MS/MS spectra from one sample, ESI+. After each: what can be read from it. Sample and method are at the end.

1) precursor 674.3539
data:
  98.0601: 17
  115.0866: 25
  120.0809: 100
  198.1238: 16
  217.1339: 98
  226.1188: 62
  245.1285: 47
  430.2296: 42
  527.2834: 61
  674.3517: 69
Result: [M+H]+ of C32H47N7O9; probably CC(C)C(NC(=O)C(CO)NC(=O)C(CCC(N)=O)NC(=O)C1CCCN1C(=O)C1CCCN1C(=O)C(N)Cc1ccccc1)C(=O)O or a near isomer. RT 148 s.
Structure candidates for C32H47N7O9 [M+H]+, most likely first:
- CC(C)C(NC(=O)C(CO)NC(=O)C(CCC(N)=O)NC(=O)C1CCCN1C(=O)C1CCCN1C(=O)C(N)Cc1ccccc1)C(=O)O 0.75
- other 0.25
Assigned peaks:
- m/z 98.0601 C5H8NO+
- m/z 115.0866 C5H11N2O+
- m/z 120.0809 C8H10N+
- m/z 198.1238 C9H16N3O2+
- m/z 217.1339 C13H17N2O+
- m/z 226.1188 C10H16N3O3+
- m/z 245.1285 C14H17N2O2+
- m/z 430.2296 C18H32N5O7+
- m/z 527.2834 C23H39N6O8+
- m/z 674.3517 C32H48N7O9+ (precursor)

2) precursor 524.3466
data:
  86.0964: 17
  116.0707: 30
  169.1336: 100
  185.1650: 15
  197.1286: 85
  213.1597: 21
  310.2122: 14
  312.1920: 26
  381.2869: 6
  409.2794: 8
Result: [M+H]+ of C26H45N5O6; a weak lead is CC(C)CC(NC(=O)C(N)C(C)C)C(=O)N1CCCC1C(=O)NC(C(=O)N1CCCC1C(=O)O)C(C)C or something close to it. RT 151 s.
Structure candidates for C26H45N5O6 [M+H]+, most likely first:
- CC(C)CC(NC(=O)C(N)C(C)C)C(=O)N1CCCC1C(=O)NC(C(=O)N1CCCC1C(=O)O)C(C)C 0.59
- CCC(C)C(NC(=O)C(N)C(C)C)C(=O)N1CCCC1C(=O)NC(C(=O)N1CCCC1C(=O)O)C(C)C (in silico) 0.03
- other 0.38
Assigned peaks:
- m/z 86.0964 C5H12N+
- m/z 116.0707 C5H10NO2+
- m/z 169.1336 C9H17N2O+
- m/z 185.1650 C10H21N2O+
- m/z 197.1286 C10H17N2O2+
- m/z 213.1597 C11H21N2O2+
- m/z 310.2122 C16H28N3O3+
- m/z 312.1920 C15H26N3O4+
- m/z 381.2869 C20H37N4O3+
- m/z 409.2794 C21H37N4O4+

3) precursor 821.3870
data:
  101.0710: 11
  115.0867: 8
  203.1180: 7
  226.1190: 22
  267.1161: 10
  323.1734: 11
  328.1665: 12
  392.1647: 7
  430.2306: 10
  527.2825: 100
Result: Small ions: 115.0867 C5H11N2O+, 101.0710 C4H9N2O+. No confident formula. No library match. RT 151 s.

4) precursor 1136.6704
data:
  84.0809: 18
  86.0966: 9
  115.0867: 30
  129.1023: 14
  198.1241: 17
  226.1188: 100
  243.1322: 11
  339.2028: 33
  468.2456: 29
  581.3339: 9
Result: Small ions: 115.0867 C5H11N2O+, 86.0966 C5H12N+, 84.0809 C5H10N+. No confident formula. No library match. RT 152 s.

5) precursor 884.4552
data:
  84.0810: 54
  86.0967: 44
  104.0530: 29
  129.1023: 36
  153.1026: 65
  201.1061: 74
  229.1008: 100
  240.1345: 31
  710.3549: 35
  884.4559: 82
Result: Small ions: 86.0967 C5H12N+, 84.0810 C5H10N+. No confident formula. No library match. RT 152 s.

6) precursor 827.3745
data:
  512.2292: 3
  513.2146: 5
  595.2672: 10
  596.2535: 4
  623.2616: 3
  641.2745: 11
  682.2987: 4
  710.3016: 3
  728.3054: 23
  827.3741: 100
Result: C37H56N8NaO10S+; most likely C37H56N8O10S as [M+Na]+. No structure assigned. This ion alone may not settle the call. RT 156 s.

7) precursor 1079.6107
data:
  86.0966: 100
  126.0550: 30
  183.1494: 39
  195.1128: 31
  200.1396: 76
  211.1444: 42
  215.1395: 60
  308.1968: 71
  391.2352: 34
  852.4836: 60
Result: [M+H]+ of C49H82N12O15; a weak lead is CCC(C)C(NC(=O)C(N)CC(N)=O)C(=O)N1CCCC1C(=O)N1CCCC1C(=O)NC(CC(C)C)C(=O)NC(C(=O)NC(CCC(N)=O)C(=O)NC(C(=O)N1CCCC1C(=O)NC(C(=O)O)C(C)C)C(C)O)C(C)O or something close to it. RT 156 s.
Structure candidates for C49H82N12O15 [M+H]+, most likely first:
- CCC(C)C(NC(=O)C(N)CC(N)=O)C(=O)N1CCCC1C(=O)N1CCCC1C(=O)NC(CC(C)C)C(=O)NC(C(=O)NC(CCC(N)=O)C(=O)NC(C(=O)N1CCCC1C(=O)NC(C(=O)O)C(C)C)C(C)O)C(C)O 0.25
- other 0.75
Assigned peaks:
- m/z 86.0966 C5H12N+
- m/z 126.0550 C6H8NO2+
- m/z 183.1494 C10H19N2O+
- m/z 195.1128 C10H15N2O2+
- m/z 200.1396 C9H18N3O2+
- m/z 211.1444 C11H19N2O2+
- m/z 215.1395 C10H19N2O3+
- m/z 308.1968 C16H26N3O3+

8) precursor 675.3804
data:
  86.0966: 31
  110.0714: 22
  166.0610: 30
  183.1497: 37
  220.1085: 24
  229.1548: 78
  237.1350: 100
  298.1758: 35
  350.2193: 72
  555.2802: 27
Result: Small ions: 86.0966 C5H12N+. No confident formula. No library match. RT 160 s.

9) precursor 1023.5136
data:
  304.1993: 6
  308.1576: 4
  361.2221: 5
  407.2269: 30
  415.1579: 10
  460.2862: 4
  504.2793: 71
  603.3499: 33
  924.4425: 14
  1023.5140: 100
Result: [M+Na]+ of C47H72N10O14; a weak lead is CC(C)CC(NC(=O)C(NC(=O)C1CCCN1C(=O)C(CCC(=O)O)NC(=O)C(CCC(N)=O)NC(=O)C(N)Cc1ccc(O)cc1)C(C)C)C(=O)NCC(=O)N1CCCC1C(=O)NC(C(=O)O)C(C)C or something close to it. Likely class: Carboxylic acids and derivatives. This ion alone may not settle the call. RT 160 s.

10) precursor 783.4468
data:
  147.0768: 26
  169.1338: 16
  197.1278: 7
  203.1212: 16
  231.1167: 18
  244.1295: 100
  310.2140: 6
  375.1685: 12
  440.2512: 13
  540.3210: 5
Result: C36H63N8O9S+; most likely C36H62N8O9S as [M+H]+. No structure assigned. RT 161 s.
Assigned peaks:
- m/z 147.0768 C5H11N2O3+
- m/z 169.1338 C9H17N2O+
- m/z 197.1278 C10H17N2O2+
- m/z 203.1212 C9H19N2OS+
- m/z 440.2512 C20H34N5O6+

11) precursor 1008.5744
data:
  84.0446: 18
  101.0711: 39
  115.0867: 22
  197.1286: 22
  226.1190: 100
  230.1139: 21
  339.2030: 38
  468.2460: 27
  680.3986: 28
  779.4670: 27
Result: [M+H]+ of C46H77N11O14; a weak lead is CCC(C)C(NC(=O)C(CCC(=O)O)NC(=O)C(CC(C)C)NC(=O)C(CCC(N)=O)NC(=O)C1CCCN1C(=O)C(N)C(C)C)C(=O)NC(C(=O)N1CCCC1C(=O)NC(CC(N)=O)C(=O)O)C(C)C or something close to it. RT 161 s.
Structure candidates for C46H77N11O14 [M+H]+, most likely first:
- CCC(C)C(NC(=O)C(CCC(=O)O)NC(=O)C(CC(C)C)NC(=O)C(CCC(N)=O)NC(=O)C1CCCN1C(=O)C(N)C(C)C)C(=O)NC(C(=O)N1CCCC1C(=O)NC(CC(N)=O)C(=O)O)C(C)C 0.24
- other 0.76
Assigned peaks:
- m/z 84.0446 C4H6NO+
- m/z 101.0711 C4H9N2O+
- m/z 115.0867 C5H11N2O+
- m/z 197.1286 C10H17N2O2+
- m/z 226.1190 C10H16N3O3+

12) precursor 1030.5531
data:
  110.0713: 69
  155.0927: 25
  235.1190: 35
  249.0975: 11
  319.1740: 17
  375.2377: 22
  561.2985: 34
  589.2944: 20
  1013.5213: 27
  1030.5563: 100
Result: [M+Na]+ of C46H77N11O14; a weak lead is CCC(C)C(NC(=O)C(CCC(=O)O)NC(=O)C(CC(C)C)NC(=O)C(CCC(N)=O)NC(=O)C1CCCN1C(=O)C(N)C(C)C)C(=O)NC(C(=O)N1CCCC1C(=O)NC(CC(N)=O)C(=O)O)C(C)C or something close to it. This ion alone may not settle the call. RT 162 s.
Assigned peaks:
- m/z 110.0713 C5H8N3+
- m/z 155.0927 C6H11N4O+
- m/z 1030.5563 C46H77N11NaO14+ (precursor)

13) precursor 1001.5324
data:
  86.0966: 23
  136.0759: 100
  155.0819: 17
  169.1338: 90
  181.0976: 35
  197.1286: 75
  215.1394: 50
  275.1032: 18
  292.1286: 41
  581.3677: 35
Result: [M+H]+ of C47H72N10O14; probably CC(C)CC(NC(=O)C(NC(=O)C1CCCN1C(=O)C(CCC(=O)O)NC(=O)C(CCC(N)=O)NC(=O)C(N)Cc1ccc(O)cc1)C(C)C)C(=O)NCC(=O)N1CCCC1C(=O)NC(C(=O)O)C(C)C or a near isomer. RT 162 s.
Structure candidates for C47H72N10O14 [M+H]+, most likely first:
- CC(C)CC(NC(=O)C(NC(=O)C1CCCN1C(=O)C(CCC(=O)O)NC(=O)C(CCC(N)=O)NC(=O)C(N)Cc1ccc(O)cc1)C(C)C)C(=O)NCC(=O)N1CCCC1C(=O)NC(C(=O)O)C(C)C 0.71
- other 0.29
Assigned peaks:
- m/z 86.0966 C5H12N+
- m/z 136.0759 C8H10NO+
- m/z 155.0819 C7H11N2O2+
- m/z 169.1338 C9H17N2O+
- m/z 181.0976 C9H13N2O2+
- m/z 197.1286 C10H17N2O2+
- m/z 215.1394 C10H19N2O3+

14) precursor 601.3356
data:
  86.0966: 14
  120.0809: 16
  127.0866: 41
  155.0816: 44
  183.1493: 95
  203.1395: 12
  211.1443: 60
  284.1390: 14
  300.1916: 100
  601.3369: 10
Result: C30H45N6O7+; most likely C30H44N6O7 as [M+H]+. No structure assigned. Likely class: Polypeptides. This scan alone may not settle the call. RT 163 s.
Structure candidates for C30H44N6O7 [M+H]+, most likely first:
- CC(C)CC(NC(=O)C1CCCN1C(=O)C(Cc1ccccc1)NC(=O)C1CCCN1C(=O)CN)C(=O)NC(C)C(=O)O (in silico) 0.07
- CCC(C)C(NC(=O)C1CCCN1C(=O)C(Cc1ccccc1)NC(=O)C1CCCN1C(=O)CN)C(=O)NC(C)C(=O)O (in silico) 0.03
- other 0.90
Assigned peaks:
- m/z 86.0966 C5H12N+
- m/z 120.0809 C8H10N+
- m/z 127.0866 C6H11N2O+
- m/z 155.0816 C7H11N2O2+
- m/z 183.1493 C10H19N2O+
- m/z 203.1395 C9H19N2O3+
- m/z 211.1443 C11H19N2O2+
- m/z 284.1390 C16H18N3O2+
- m/z 300.1916 C14H26N3O4+
- m/z 601.3369 C30H45N6O7+ (precursor)

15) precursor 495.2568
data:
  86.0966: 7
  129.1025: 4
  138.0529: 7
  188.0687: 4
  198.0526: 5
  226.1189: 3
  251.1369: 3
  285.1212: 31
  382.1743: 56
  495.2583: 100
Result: C25H36N4NaO5+; most likely C25H36N4O5 as [M+Na]+. No structure assigned. This scan alone may not settle the call. RT 165 s.
Structure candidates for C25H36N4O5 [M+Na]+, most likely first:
- CCC(C)C(NC(=O)C1CCCN1C(=O)C(Cc1ccccc1)NC(=O)C1CCCN1)C(=O)O (in silico) 0.14
- CC(C)CC(NC(=O)C1CCCN1C(=O)C(Cc1ccccc1)NC(=O)C1CCCN1)C(=O)O (in silico) 0.04
- other 0.82
Assigned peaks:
- m/z 86.0966 C5H12N+
- m/z 129.1025 C6H13N2O+
- m/z 138.0529 C5H9NNaO2+
- m/z 188.0687 C9H11NNaO2+
- m/z 198.0526 C10H9NNaO2+
- m/z 226.1189 C10H16N3O3+
- m/z 251.1369 C11H20N2NaO3+
- m/z 495.2583 C25H36N4NaO5+ (precursor)

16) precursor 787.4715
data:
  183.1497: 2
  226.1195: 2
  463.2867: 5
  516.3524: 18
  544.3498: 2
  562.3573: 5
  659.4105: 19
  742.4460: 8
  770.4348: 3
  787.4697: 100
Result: Ion formula probably C37H64N8NaO9+. RT 166 s.
Assigned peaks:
- m/z 183.1497 C10H19N2O+
- m/z 742.4460 C36H61N7NaO8+ (CH3NO lost)
- m/z 787.4697 C37H64N8NaO9+ (precursor)

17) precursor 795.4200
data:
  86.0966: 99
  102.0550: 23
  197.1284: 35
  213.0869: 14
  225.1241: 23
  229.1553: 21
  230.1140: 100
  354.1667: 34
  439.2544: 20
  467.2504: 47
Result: C36H59N8O12+; most likely C36H58N8O12 as [M+H]+. No structure assigned. RT 168 s.
Assigned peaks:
- m/z 86.0966 C5H12N+
- m/z 102.0550 C4H8NO2+
- m/z 197.1284 C10H17N2O2+
- m/z 213.0869 C9H13N2O4+
- m/z 225.1241 C11H17N2O3+
- m/z 229.1553 C11H21N2O3+

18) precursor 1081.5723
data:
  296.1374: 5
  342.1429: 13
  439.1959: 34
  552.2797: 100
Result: Ion formula probably C54H78N10NaO12+. Some main peaks are unassigned, so the spectrum may be mixed. RT 171 s.

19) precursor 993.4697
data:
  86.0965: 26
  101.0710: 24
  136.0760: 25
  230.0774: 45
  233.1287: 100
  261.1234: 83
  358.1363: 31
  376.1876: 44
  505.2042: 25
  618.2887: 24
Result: C47H65N10O14+; most likely C47H64N10O14 as [M+H]+. No structure assigned. RT 172 s.
Assigned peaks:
- m/z 86.0965 C5H12N+
- m/z 101.0710 C4H9N2O+
- m/z 136.0760 C8H10NO+
- m/z 233.1287 C13H17N2O2+
- m/z 261.1234 C14H17N2O3+

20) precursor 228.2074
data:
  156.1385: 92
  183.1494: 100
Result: Ion formula probably C12H26N3O+. This scan alone may not settle the call. RT 173 s.
Assigned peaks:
- m/z 156.1385 C9H18NO+ (C3H8N2 lost)
- m/z 183.1494 C10H19N2O+ (C2H7N lost)

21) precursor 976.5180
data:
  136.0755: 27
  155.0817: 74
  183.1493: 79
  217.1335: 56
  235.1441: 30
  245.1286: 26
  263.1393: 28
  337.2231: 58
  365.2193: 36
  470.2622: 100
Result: Ion formula probably C49H70N9O12+. RT 175 s.
Assigned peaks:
- m/z 136.0755 C8H10NO+
- m/z 155.0817 C7H11N2O2+
- m/z 183.1493 C10H19N2O+
- m/z 217.1335 C13H17N2O+
- m/z 235.1441 C13H19N2O2+
- m/z 245.1286 C14H17N2O2+
- m/z 263.1393 C14H19N2O3+

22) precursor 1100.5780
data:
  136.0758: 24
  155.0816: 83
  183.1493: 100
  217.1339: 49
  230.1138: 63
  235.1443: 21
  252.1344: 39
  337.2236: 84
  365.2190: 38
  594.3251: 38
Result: [M+H]+ of C55H77N11O13; a weak lead is CCC(C)C(NC(=O)C1CCCN1C(=O)CNC(=O)C1CCCN1C(=O)C(Cc1ccccc1)NC(=O)C1CCCN1C(=O)C(Cc1ccc(O)cc1)NC(=O)C(N)C(C)C)C(=O)N1CCCC1C(=O)NC(CC(N)=O)C(=O)O or something close to it. RT 175 s.
Structure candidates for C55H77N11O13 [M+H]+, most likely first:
- CCC(C)C(NC(=O)C1CCCN1C(=O)CNC(=O)C1CCCN1C(=O)C(Cc1ccccc1)NC(=O)C1CCCN1C(=O)C(Cc1ccc(O)cc1)NC(=O)C(N)C(C)C)C(=O)N1CCCC1C(=O)NC(CC(N)=O)C(=O)O 0.20
- other 0.80
Assigned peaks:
- m/z 136.0758 C8H10NO+
- m/z 155.0816 C7H11N2O2+
- m/z 183.1493 C10H19N2O+
- m/z 217.1339 C13H17N2O+
- m/z 235.1443 C13H19N2O2+
- m/z 252.1344 C12H18N3O3+

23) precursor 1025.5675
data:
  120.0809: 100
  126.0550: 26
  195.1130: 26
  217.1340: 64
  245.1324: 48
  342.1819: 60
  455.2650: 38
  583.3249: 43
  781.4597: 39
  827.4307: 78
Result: Ion formula probably C50H77N10O13+. RT 176 s.
Assigned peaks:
- m/z 120.0809 C8H10N+
- m/z 126.0550 C6H8NO2+
- m/z 195.1130 C10H15N2O2+
- m/z 217.1340 C13H17N2O+
- m/z 342.1819 C19H24N3O3+

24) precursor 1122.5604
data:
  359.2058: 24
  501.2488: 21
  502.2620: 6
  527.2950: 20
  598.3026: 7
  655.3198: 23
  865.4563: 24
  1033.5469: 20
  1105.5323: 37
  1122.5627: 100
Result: C55H77N11NaO13+; most likely C55H77N11O13 as [M+Na]+. No structure assigned. This ion alone may not settle the call. RT 176 s.
Assigned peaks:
- m/z 1105.5323 C55H74N10NaO13+ (NH3 lost)
- m/z 1122.5627 C55H77N11NaO13+ (precursor)

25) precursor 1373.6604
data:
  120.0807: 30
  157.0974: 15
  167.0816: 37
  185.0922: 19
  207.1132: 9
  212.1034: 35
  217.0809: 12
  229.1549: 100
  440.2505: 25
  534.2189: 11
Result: Small ions: 120.0807 C8H10N+. No confident formula. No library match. RT 177 s.

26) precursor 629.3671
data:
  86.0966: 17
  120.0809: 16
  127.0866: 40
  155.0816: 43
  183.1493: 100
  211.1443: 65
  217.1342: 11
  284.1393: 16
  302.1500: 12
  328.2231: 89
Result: [M+H]+ of C32H48N6O7; a weak lead is CCC(C)C(NC(=O)C1CCCN1C(=O)C(Cc1ccccc1)NC(=O)C1CCCN1C(=O)CN)C(=O)NC(C(=O)O)C(C)C or something close to it. RT 179 s.
Structure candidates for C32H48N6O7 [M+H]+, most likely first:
- CCC(C)C(NC(=O)C1CCCN1C(=O)C(Cc1ccccc1)NC(=O)C1CCCN1C(=O)CN)C(=O)NC(C(=O)O)C(C)C 0.42
- CC(C)CC(NC(=O)C1CCCN1C(=O)C(Cc1ccccc1)NC(=O)C1CCCN1C(=O)CN)C(=O)NC(C(=O)O)C(C)C (in silico) 0.07
- other 0.51
Assigned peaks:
- m/z 86.0966 C5H12N+
- m/z 120.0809 C8H10N+
- m/z 127.0866 C6H11N2O+
- m/z 155.0816 C7H11N2O2+
- m/z 183.1493 C10H19N2O+
- m/z 211.1443 C11H19N2O2+
- m/z 217.1342 C13H17N2O+
- m/z 284.1393 C16H18N3O2+
- m/z 302.1500 C16H20N3O3+
- m/z 328.2231 C16H30N3O4+

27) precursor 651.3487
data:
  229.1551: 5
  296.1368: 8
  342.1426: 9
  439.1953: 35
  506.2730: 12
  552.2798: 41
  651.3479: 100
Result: Ion formula probably C32H48N6NaO7+. RT 179 s.
Assigned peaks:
- m/z 506.2730 C26H37N5NaO4+
- m/z 651.3479 C32H48N6NaO7+ (precursor)

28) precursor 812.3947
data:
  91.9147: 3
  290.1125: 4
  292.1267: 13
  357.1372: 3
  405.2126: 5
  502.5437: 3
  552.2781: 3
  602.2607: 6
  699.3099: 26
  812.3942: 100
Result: C41H55N7NaO9+; most likely C41H55N7O9 as [M+Na]+. No structure assigned. This scan alone may not settle the call. RT 180 s.
Structure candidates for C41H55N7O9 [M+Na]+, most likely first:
- CCC(C)C(NC(=O)C1CCCN1C(=O)CNC(=O)C1CCCN1C(=O)C(Cc1ccccc1)NC(=O)C1CCCN1C(=O)C(N)Cc1ccc(O)cc1)C(=O)O 0.39
- CC(C)CC(NC(=O)C1CCCN1C(=O)CNC(=O)C1CCCN1C(=O)C(Cc1ccccc1)NC(=O)C1CCCN1C(=O)C(N)Cc1ccc(O)cc1)C(=O)O (in silico) 0.03
- other 0.58

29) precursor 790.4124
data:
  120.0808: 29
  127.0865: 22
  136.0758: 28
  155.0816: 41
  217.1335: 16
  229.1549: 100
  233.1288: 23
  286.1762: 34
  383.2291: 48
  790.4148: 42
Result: [M+H]+ of C41H55N7O9; probably CCC(C)C(NC(=O)C1CCCN1C(=O)CNC(=O)C1CCCN1C(=O)C(Cc1ccccc1)NC(=O)C1CCCN1C(=O)C(N)Cc1ccc(O)cc1)C(=O)O or a near isomer. RT 180 s.
Structure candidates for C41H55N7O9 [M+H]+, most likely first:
- CCC(C)C(NC(=O)C1CCCN1C(=O)CNC(=O)C1CCCN1C(=O)C(Cc1ccccc1)NC(=O)C1CCCN1C(=O)C(N)Cc1ccc(O)cc1)C(=O)O 0.76
- other 0.24
Assigned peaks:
- m/z 120.0808 C8H10N+
- m/z 127.0865 C6H11N2O+
- m/z 136.0758 C8H10NO+
- m/z 155.0816 C7H11N2O2+
- m/z 217.1335 C13H17N2O+
- m/z 229.1549 C11H21N2O3+
- m/z 233.1288 C13H17N2O2+
- m/z 790.4148 C41H56N7O9+ (precursor)

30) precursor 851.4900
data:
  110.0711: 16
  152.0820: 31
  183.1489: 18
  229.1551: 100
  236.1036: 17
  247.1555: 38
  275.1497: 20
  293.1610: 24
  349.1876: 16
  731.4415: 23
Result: Small ions: 110.0711 C5H8N3+. No confident formula. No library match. RT 180 s.

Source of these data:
Acquired on: Q Exactive
Study design: Interaction between Bacillus subtilis 3610 and Pseudomonas chlororaphis PCL1606 colonies on LB agar, including matrix-deficient (Triple) and T6SS mutant strains, sampled over time. LC-MS/MS metabolomics of agar samples from monocultures and pairwise interactions.
Sample metadata: medium: LB agar; run type: medium control
Title: Pseud Bac timecourse 2
